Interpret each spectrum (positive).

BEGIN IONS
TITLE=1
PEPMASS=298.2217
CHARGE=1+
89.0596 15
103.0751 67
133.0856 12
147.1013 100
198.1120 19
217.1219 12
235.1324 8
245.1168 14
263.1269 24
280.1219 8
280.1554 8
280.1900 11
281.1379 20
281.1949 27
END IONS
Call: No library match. Formula: undetermined. Losses from the precursor: NH3 to 281.1949. Fragments with one fitting formula: 89.0596 C4H9O2+. Eluted at 4.5 min.

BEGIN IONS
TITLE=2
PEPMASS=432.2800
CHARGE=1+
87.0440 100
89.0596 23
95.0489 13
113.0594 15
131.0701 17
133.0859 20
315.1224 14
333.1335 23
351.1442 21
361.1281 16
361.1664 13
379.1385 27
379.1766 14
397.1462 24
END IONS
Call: Likely Nonaethylene glycol, OCCOCCOCCOCCOCCOCCOCCOCCOCCO or a close isomer (C18H38O10, [M+NH4]+). Eluted at 4.5 min.
Structure candidates for C18H38O10 [M+NH4]+, most likely first: Nonaethylene glycol, OCCOCCOCCOCCOCCOCCOCCOCCOCCO 0.30 | something else 0.70
Assigned peaks: m/z 87.0440 C4H7O2+ | m/z 89.0596 C4H9O2+ | m/z 95.0489 C6H7O+ | m/z 113.0594 C6H9O2+ | m/z 131.0701 C6H11O3+

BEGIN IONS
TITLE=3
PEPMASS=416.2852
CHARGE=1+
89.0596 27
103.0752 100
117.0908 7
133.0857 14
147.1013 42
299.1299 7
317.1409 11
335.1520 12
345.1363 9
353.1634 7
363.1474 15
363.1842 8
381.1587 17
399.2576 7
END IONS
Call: Tentatively COCCOCCOCCOCCOCCOCCOCCOCCOC or a related isomer (C18H38O9, [M+NH4]+). Eluted at 4.6 min.
Structure candidates for C18H38O9 [M+NH4]+, most likely first: COCCOCCOCCOCCOCCOCCOCCOCCOC 0.27 | something else 0.73
Assigned peaks: m/z 89.0596 C4H9O2+ | m/z 103.0752 C5H11O2+ | m/z 117.0908 C6H13O2+ | m/z 147.1013 C7H15O3+ | m/z 399.2576 C18H39O9+

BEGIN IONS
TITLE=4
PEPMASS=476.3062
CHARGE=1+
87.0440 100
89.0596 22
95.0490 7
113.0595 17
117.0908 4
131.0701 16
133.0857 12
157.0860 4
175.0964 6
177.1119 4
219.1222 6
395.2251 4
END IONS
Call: [M+NH4]+ of C20H42O11, probably decaethylene glycol, OCCOCCOCCOCCOCCOCCOCCOCCOCCOCCO. Likely class: Organooxygen compounds. Eluted at 4.6 min.
Structure candidates for C20H42O11 [M+NH4]+, most likely first: decaethylene glycol, OCCOCCOCCOCCOCCOCCOCCOCCOCCOCCO 0.73 | COC(COCCOCCOCCOCCOCCOCCOCCOCCO)OC 0.03 | something else 0.24
Assigned peaks: m/z 87.0440 C4H7O2+ | m/z 89.0596 C4H9O2+ (piece *CCOCCO) | m/z 95.0490 C6H7O+ | m/z 113.0595 C6H9O2+ | m/z 131.0701 C6H11O3+ | m/z 175.0964 C8H15O4+ | m/z 177.1119 C8H17O4+ (piece *CCOCCOCCOCCO) | m/z 219.1222 C10H19O5+

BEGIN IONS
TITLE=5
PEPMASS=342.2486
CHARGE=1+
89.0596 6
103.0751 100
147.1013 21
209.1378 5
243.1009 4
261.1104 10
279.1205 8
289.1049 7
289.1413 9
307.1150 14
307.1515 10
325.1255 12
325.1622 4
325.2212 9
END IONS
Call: Tentatively CCOCCOCCOCCOCCOCCOCCOC or a related isomer (C15H32O7, [M+NH4]+). Eluted at 4.6 min.
Structure candidates for C15H32O7 [M+NH4]+, most likely first: CCOCCOCCOCCOCCOCCOCCOC 0.41 | something else 0.59
Assigned peaks: m/z 89.0596 C4H9O2+ | m/z 103.0751 C5H11O2+ | m/z 147.1013 C7H15O3+ | m/z 209.1378 C9H21O5+ | m/z 325.2212 C15H33O7+

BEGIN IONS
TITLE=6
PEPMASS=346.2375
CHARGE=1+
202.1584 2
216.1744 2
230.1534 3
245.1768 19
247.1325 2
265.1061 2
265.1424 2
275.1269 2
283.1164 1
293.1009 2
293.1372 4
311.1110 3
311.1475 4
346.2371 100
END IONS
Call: Tentative composition C21H32NO3+. A better scan would help confirm this. Eluted at 4.7 min.
Assigned peaks: m/z 202.1584 C14H20N+ | m/z 216.1744 C15H22N+ | m/z 230.1534 C15H20NO+ | m/z 245.1768 C16H23NO+• | m/z 247.1325 C15H19O3+ | m/z 346.2371 C21H32NO3+ (precursor)

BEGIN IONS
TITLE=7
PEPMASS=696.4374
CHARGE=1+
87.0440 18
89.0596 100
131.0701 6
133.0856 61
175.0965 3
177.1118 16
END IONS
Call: [M+NH4]+ of C30H62O16, probably HO-PEG15-OH, OCCOCCOCCOCCOCCOCCOCCOCCOCCOCCOCCOCCOCCOCCOCCO. Eluted at 4.7 min.
Structure candidates for C30H62O16 [M+NH4]+, most likely first: HO-PEG15-OH, OCCOCCOCCOCCOCCOCCOCCOCCOCCOCCOCCOCCOCCOCCOCCO 0.89 | something else 0.11
Assigned peaks: m/z 87.0440 C4H7O2+ | m/z 89.0596 C4H9O2+ (piece *CCOCCO) | m/z 131.0701 C6H11O3+ | m/z 177.1118 C8H17O4+ (piece *CCOCCOCCOCCO)

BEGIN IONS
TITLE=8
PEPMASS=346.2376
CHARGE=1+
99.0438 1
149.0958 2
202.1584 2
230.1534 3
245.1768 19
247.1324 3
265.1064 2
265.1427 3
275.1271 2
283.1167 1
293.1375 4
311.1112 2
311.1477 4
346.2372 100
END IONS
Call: Tentative composition C21H32NO3+. A better scan would help confirm this. Eluted at 4.8 min.
Assigned peaks: m/z 99.0438 C5H7O2+ | m/z 149.0958 C10H13O+ | m/z 202.1584 C14H20N+ | m/z 230.1534 C15H20NO+ | m/z 245.1768 C16H23NO+• | m/z 247.1324 C15H19O3+ | m/z 346.2372 C21H32NO3+ (precursor)

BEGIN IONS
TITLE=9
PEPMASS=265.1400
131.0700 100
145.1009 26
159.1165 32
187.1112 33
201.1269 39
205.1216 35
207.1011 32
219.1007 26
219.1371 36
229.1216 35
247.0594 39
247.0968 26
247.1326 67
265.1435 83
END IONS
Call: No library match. Formula: undetermined. Fragments with one fitting formula: 131.0700 C6H11O3+. Eluted at 4.8 min.

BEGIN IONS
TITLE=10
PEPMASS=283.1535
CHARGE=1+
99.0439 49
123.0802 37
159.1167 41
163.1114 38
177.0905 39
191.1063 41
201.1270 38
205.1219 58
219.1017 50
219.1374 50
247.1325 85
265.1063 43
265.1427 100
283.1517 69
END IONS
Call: Likely formula C15H22O5 ([M+H]+, ion C15H23O5+). Eluted at 4.8 min.
Assigned peaks: m/z 99.0439 C5H7O2+ | m/z 123.0802 C8H11O+ | m/z 163.1114 C11H15O+ | m/z 177.0905 C11H13O2+ | m/z 191.1063 C12H15O2+ | m/z 201.1270 C14H17O+ | m/z 205.1219 C13H17O2+ | m/z 219.1017 C13H15O3+ | m/z 219.1374 C14H19O2+ | m/z 247.1325 C15H19O3+ | m/z 265.1427 C15H21O4+ | m/z 283.1517 C15H23O5+ (precursor)

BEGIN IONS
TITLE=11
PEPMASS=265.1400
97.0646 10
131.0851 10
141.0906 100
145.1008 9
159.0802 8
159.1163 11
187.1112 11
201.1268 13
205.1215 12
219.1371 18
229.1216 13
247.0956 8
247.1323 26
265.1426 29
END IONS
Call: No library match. Formula: undetermined. Fragments with one fitting formula: 141.0906 C8H13O2+, 97.0646 C6H9O+. Eluted at 4.9 min.

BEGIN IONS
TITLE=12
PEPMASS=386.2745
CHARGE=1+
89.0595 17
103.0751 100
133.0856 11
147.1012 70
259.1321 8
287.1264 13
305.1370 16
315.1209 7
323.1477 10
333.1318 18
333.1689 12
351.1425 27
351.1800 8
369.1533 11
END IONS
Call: Tentatively 1,3-bis[2-[2-(2-methoxyethoxy)ethoxy]ethoxy]propane, COCCOCCOCCOCCCOCCOCCOCCOC or a related isomer (C17H36O8, [M+NH4]+). Eluted at 4.9 min.
Structure candidates for C17H36O8 [M+NH4]+, most likely first: CCOCCOCCOCCOCCOCCOCCOCCOC 0.09 | 1,3-bis[2-[2-(2-methoxyethoxy)ethoxy]ethoxy]propane, COCCOCCOCCOCCCOCCOCCOCCOC 0.08 | something else 0.83
Assigned peaks: m/z 89.0595 C4H9O2+ | m/z 103.0751 C5H11O2+ | m/z 147.1012 C7H15O3+

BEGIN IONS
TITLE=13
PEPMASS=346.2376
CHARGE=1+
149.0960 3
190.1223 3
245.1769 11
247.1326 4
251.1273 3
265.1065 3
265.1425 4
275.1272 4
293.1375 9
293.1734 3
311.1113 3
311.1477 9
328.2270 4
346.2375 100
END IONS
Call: Tentative composition C21H32NO3+. A better scan would help confirm this. Eluted at 5.0 min.
Assigned peaks: m/z 149.0960 C10H13O+ | m/z 190.1223 C12H16NO+ | m/z 245.1769 C16H23NO+• | m/z 247.1326 C15H19O3+ | m/z 328.2270 C21H30NO2+ | m/z 346.2375 C21H32NO3+ (precursor)

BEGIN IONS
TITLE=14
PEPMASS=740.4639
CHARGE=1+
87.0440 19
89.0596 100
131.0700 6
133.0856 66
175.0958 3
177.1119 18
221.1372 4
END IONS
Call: [M+NH4]+ of C32H66O17, probably HO-PEG16-OH, OCCOCCOCCOCCOCCOCCOCCOCCOCCOCCOCCOCCOCCOCCOCCOCCO. Likely class: Organooxygen compounds. Eluted at 5.0 min.
Structure candidates for C32H66O17 [M+NH4]+, most likely first: HO-PEG16-OH, OCCOCCOCCOCCOCCOCCOCCOCCOCCOCCOCCOCCOCCOCCOCCOCCO 0.84 | something else 0.16
Assigned peaks: m/z 87.0440 C4H7O2+ | m/z 89.0596 C4H9O2+ (piece *CCOCCO) | m/z 131.0700 C6H11O3+ | m/z 177.1119 C8H17O4+ (piece *CCOCCOCCOCCO)

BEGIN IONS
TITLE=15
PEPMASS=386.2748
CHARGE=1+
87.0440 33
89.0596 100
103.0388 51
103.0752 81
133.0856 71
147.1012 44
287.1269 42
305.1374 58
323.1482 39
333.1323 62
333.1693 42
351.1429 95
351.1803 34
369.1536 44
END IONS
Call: Likely formula C17H36O8 ([M+NH4]+, ion C17H40NO8+). Some main peaks are unassigned, so the spectrum may be mixed. Eluted at 5.0 min.

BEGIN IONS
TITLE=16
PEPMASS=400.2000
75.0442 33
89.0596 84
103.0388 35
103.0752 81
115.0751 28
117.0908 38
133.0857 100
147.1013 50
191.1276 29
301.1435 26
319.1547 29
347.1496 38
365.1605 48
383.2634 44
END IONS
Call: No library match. Formula: undetermined. Fragments with one fitting formula: 147.1013 C7H15O3+, 117.0908 C6H13O2+, 115.0751 C6H11O2+, 103.0752 C5H11O2+, 103.0388 C4H7O3+, 89.0596 C4H9O2+, 75.0442 C3H7O2+. Commonly read as 89.0596 (polyethylene glycol unit), though other structures fit. Eluted at 5.1 min.

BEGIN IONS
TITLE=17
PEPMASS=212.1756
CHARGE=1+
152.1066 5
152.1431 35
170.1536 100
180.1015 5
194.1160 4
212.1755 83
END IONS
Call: Likely formula C11H21N3O ([M+H]+, ion C11H22N3O+). Eluted at 5.2 min.
Assigned peaks: m/z 152.1066 C9H14NO+ | m/z 152.1431 C10H18N+ | m/z 170.1536 C10H20NO+ | m/z 212.1755 C11H22N3O+ (precursor)

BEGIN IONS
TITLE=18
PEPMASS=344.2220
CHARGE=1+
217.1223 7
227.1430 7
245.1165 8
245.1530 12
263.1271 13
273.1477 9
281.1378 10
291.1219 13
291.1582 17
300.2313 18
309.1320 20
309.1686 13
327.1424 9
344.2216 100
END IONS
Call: The ion is C21H30NO3+. A better scan would help confirm this. Eluted at 5.2 min.
Structure candidates for C21H29NO3 [M+H]+, most likely first: CCc1cc(CCC2(C3CCCC3)CC(=O)CC(=O)O2)cc(CC)n1 0.27 | something else 0.73
Assigned peaks: m/z 217.1223 C14H17O2+ | m/z 227.1430 C16H19O+ | m/z 245.1165 C15H17O3+ | m/z 245.1530 C16H21O2+ | m/z 273.1477 C17H21O3+ | m/z 300.2313 C20H30NO+ | m/z 344.2216 C21H30NO3+ (precursor)

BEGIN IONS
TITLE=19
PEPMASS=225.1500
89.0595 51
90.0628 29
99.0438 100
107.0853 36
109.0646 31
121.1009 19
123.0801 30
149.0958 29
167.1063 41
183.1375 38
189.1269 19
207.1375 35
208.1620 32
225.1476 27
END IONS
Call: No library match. Formula: undetermined. Fragments with one fitting formula: 149.0958 C10H13O+, 123.0801 C8H11O+, 109.0646 C7H9O+, 107.0853 C8H11+, 99.0438 C5H7O2+, 89.0595 C4H9O2+. Commonly read as 89.0595 (polyethylene glycol unit), though other structures fit. Eluted at 5.2 min.

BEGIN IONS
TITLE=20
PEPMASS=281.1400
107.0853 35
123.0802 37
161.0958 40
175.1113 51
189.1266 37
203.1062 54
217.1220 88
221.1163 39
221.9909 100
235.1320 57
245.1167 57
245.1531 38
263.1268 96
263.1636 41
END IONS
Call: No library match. Formula: undetermined. Fragments with one fitting formula: 123.0802 C8H11O+, 107.0853 C8H11+. Eluted at 5.2 min.

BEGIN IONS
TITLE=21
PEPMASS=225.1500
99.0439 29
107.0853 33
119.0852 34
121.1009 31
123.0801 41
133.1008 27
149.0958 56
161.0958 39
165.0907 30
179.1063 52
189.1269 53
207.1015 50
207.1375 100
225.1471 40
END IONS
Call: Tentative composition C13H21O3+. Eluted at 5.3 min.
Assigned peaks: m/z 99.0439 C5H7O2+ | m/z 107.0853 C8H11+ | m/z 119.0852 C9H11+ | m/z 123.0801 C8H11O+ | m/z 149.0958 C10H13O+ | m/z 161.0958 C11H13O+ | m/z 165.0907 C10H13O2+ | m/z 179.1063 C11H15O2+ | m/z 189.1269 C13H17O+ | m/z 207.1375 C13H19O2+ | m/z 225.1471 C13H21O3+ (precursor)

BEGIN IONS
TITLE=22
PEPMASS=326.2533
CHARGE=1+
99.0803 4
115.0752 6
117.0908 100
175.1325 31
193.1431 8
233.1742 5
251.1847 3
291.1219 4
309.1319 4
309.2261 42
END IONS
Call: Tentatively PPG (5), CC(O)COC(C)COC(C)COC(C)COC(C)CO or a related isomer (C15H32O6, [M+NH4]+). Likely class: Organooxygen compounds. Eluted at 5.3 min.
Structure candidates for C15H32O6 [M+NH4]+, most likely first: PPG (5), CC(O)COC(C)COC(C)COC(C)COC(C)CO 0.33 | OCCCOCCCOCCCOCCCOCCCO 0.22 | CC(O)COCC(C)OCC(C)OCC(C)OCC(C)O (in silico) 0.06 | CC(O)COC(C)COCC(C)OCC(C)OCC(C)O 0.04 | CC(O)COCC(C)OC(C)COCC(C)OC(C)CO 0.03 | something else 0.32
Assigned peaks: m/z 115.0752 C6H11O2+ | m/z 117.0908 C6H13O2+ | m/z 175.1325 C9H19O3+ | m/z 193.1431 C9H21O4+ | m/z 233.1742 C12H25O4+ | m/z 309.2261 C15H33O6+

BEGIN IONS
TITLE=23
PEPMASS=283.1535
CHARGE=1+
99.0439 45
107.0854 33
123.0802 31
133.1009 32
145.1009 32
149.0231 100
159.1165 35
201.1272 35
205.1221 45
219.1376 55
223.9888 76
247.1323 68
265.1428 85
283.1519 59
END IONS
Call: Likely formula C15H22O5 ([M+H]+, ion C15H23O5+). Eluted at 5.3 min.
Assigned peaks: m/z 99.0439 C5H7O2+ | m/z 107.0854 C8H11+ | m/z 123.0802 C8H11O+ | m/z 149.0231 C8H5O3+ | m/z 201.1272 C14H17O+ | m/z 205.1221 C13H17O2+ | m/z 219.1376 C14H19O2+ | m/z 247.1323 C15H19O3+ | m/z 265.1428 C15H21O4+ | m/z 283.1519 C15H23O5+ (precursor)

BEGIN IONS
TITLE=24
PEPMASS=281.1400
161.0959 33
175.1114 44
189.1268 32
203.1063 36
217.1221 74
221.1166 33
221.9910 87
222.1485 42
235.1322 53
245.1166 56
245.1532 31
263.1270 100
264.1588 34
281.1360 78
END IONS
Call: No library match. Formula: undetermined. Eluted at 5.3 min.

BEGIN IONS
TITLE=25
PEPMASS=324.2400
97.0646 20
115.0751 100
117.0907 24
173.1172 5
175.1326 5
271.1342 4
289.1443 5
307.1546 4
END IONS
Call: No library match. Formula: undetermined. Fragments with one fitting formula: 117.0907 C6H13O2+, 115.0751 C6H11O2+, 97.0646 C6H9O+. Eluted at 5.4 min.

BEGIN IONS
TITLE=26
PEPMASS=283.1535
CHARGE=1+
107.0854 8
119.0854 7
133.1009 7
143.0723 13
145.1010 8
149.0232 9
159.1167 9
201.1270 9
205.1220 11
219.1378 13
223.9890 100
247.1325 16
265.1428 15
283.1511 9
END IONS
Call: Likely formula C15H22O5 ([M+H]+, ion C15H23O5+). Some main peaks are unassigned, so the spectrum may be mixed. Eluted at 5.5 min.

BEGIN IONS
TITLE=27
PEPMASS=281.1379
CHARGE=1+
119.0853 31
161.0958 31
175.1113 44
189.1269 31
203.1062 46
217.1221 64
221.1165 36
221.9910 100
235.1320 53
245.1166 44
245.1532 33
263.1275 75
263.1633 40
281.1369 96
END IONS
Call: Likely formula C15H20O5 ([M+H]+, ion C15H21O5+). Eluted at 5.5 min.
Assigned peaks: m/z 119.0853 C9H11+ | m/z 161.0958 C11H13O+ | m/z 175.1113 C12H15O+ | m/z 189.1269 C13H17O+ | m/z 203.1062 C13H15O2+ | m/z 217.1221 C14H17O2+ | m/z 221.1165 C13H17O3+ | m/z 235.1320 C14H19O3+ | m/z 245.1166 C15H17O3+ | m/z 263.1275 C15H19O4+ | m/z 281.1369 C15H21O5+ (precursor)

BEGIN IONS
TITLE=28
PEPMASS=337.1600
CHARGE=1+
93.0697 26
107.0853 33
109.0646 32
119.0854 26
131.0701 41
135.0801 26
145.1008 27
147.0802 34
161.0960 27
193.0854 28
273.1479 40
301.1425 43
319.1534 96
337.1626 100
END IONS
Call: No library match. Formula: undetermined. Fragments with one fitting formula: 135.0801 C9H11O+, 131.0701 C6H11O3+, 119.0854 C9H11+, 109.0646 C7H9O+, 107.0853 C8H11+, 93.0697 C7H9+. Eluted at 5.5 min.

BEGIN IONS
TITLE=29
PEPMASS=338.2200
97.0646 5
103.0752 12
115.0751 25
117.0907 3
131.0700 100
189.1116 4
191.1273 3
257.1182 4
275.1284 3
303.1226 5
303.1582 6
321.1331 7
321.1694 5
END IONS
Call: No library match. Formula: undetermined. Fragments with one fitting formula: 131.0700 C6H11O3+, 115.0751 C6H11O2+, 103.0752 C5H11O2+. Eluted at 5.6 min.
